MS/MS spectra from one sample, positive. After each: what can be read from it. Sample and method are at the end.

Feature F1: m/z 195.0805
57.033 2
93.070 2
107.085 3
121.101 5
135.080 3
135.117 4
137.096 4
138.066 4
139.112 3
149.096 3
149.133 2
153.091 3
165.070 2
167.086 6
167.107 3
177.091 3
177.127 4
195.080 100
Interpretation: Tentative composition C14H11O+. RT 451 s.

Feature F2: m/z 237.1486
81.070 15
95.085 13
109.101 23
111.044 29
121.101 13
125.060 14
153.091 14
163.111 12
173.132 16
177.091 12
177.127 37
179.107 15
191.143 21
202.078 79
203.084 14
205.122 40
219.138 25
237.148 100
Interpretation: Likely formula C14H20O3 ([M+H]+, ion C14H21O3+). Estimated probability 0.84. RT 454 s.
Peaks: 81.070: C6H9+; 95.085: C7H11+; 109.101: C8H13+; 111.044: C6H7O2+; 125.060: C7H9O2+; 153.091: C9H13O2+; 163.111: C11H15O+; 173.132: C13H17+; 177.091: C11H13O2+; 177.127: C12H17O+; 179.107: C11H15O2+; 191.143: C13H19O+; 205.122: C13H17O2+; 219.138: C14H19O2+; 237.148: precursor

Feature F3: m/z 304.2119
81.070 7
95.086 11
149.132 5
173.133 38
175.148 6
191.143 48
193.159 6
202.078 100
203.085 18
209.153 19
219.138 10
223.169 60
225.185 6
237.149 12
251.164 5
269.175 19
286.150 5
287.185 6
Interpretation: Tentative composition C15H30NO5+. This spectrum alone may not be enough to confirm it. Estimated probability 0.69. RT 455 s.
Peaks: 81.070: C6H9+; 95.086: C7H11+; 149.132: C11H17+; 173.133: C13H17+; 175.148: C13H19+; 191.143: C13H19O+; 193.159: C13H21O+; 209.153: C13H21O2+; 219.138: C14H19O2+; 223.169: C14H23O2+; 225.185: C14H25O2+; 237.149: C14H21O3+; 251.164: C15H23O3+; 269.175: C15H25O4+; 287.185: C15H27O5+

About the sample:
Listed for the study as a whole: Synechococcus, environmental samples
Acquired on: Orbitrap Exploris 480
This injection: method: Pos mode, MS2, Orbitrap Exploris 480, C18; material: DOM extract with high algal extract (45 ug)
Dataset: DOM Interlab Ring Trial LCMS - Lab 26
